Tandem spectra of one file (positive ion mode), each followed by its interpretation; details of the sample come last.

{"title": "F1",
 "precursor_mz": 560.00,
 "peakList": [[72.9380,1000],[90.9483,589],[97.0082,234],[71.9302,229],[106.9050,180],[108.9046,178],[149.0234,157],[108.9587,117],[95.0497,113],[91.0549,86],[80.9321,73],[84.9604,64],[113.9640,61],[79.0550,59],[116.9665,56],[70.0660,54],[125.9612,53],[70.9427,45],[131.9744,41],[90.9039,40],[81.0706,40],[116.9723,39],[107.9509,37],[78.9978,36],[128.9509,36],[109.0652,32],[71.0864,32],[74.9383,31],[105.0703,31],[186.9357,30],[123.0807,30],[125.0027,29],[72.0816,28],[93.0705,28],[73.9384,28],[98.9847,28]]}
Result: Likely inorganic or metal-containing ion. Estimated probability 0.80. tR 13.0 min.

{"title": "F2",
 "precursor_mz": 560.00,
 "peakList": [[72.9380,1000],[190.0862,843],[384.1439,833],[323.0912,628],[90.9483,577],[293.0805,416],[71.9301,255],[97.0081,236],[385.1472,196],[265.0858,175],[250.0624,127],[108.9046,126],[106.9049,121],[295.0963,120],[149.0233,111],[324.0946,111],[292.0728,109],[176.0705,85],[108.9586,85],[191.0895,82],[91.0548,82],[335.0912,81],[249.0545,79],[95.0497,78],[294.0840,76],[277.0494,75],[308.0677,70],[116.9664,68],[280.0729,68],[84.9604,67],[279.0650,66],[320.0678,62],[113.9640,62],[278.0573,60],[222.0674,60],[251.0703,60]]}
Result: Likely inorganic or metal-containing ion. A better scan would help confirm this. Estimated probability 0.78. tR 11.4 min.

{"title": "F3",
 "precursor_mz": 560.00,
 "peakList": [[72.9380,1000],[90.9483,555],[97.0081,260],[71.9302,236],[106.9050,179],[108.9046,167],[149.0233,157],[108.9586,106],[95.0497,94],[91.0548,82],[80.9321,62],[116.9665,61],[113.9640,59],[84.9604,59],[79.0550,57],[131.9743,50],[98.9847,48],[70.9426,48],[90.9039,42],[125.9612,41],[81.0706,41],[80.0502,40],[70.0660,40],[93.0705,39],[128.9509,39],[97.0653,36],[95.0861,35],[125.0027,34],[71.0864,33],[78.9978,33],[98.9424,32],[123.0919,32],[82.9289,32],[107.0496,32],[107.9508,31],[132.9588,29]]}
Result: Likely inorganic or metal-containing ion. Estimated probability 0.80. tR 13.5 min.

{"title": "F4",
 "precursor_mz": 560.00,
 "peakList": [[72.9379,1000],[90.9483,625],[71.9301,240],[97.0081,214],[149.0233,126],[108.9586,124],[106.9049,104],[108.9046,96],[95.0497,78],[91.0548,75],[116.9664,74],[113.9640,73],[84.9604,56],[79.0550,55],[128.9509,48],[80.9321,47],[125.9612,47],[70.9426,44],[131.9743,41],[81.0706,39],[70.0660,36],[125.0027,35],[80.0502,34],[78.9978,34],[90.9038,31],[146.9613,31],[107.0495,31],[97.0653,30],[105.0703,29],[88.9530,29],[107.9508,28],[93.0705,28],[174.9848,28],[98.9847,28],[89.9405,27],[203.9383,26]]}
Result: Likely inorganic or metal-containing ion. Estimated probability 0.80. tR 10.5 min.

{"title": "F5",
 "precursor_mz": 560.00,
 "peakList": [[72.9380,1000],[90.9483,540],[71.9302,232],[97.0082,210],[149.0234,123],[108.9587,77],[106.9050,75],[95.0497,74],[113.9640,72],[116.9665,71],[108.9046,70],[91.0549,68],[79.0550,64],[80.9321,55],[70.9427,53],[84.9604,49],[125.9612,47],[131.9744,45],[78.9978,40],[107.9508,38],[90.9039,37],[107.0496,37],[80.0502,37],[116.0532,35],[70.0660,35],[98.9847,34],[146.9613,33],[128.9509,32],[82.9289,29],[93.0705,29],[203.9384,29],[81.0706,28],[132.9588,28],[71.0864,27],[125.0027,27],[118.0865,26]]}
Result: Likely inorganic or metal-containing ion. Estimated probability 0.80. tR 10.1 min.

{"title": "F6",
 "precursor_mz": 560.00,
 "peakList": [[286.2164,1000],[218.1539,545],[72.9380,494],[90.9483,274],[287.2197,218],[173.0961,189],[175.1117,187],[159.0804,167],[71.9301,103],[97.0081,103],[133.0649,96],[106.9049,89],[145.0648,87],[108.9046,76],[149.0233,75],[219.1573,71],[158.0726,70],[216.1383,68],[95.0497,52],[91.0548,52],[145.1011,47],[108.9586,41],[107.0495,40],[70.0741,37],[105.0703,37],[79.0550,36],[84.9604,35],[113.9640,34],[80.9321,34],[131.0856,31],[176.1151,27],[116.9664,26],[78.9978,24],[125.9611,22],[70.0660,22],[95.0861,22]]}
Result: Likely inorganic or metal-containing ion. A better scan would help confirm this. Estimated probability 0.78. tR 13.9 min.

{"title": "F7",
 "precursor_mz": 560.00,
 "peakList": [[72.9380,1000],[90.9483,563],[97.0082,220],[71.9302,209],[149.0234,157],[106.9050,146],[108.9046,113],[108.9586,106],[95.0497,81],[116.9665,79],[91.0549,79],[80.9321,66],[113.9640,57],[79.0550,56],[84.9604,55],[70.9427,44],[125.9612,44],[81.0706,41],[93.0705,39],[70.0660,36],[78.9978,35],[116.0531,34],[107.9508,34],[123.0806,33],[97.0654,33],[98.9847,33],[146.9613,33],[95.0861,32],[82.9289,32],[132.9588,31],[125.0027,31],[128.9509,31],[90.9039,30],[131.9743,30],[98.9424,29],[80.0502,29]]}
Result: Likely inorganic or metal-containing ion. Estimated probability 0.80. tR 12.2 min.

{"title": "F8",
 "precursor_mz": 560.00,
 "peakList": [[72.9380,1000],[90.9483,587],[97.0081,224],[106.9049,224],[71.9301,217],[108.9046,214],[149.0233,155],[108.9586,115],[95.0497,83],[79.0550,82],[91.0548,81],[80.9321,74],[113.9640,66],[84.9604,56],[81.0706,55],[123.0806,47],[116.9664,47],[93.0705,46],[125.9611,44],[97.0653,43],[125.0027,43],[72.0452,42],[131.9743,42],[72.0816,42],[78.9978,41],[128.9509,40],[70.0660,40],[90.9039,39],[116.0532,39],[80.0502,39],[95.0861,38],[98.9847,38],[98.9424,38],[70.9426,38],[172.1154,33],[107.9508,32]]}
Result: Likely inorganic or metal-containing ion. Estimated probability 0.80. tR 14.7 min.

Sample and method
MS platform: Q Exactive
Run details: run type: standard
Title: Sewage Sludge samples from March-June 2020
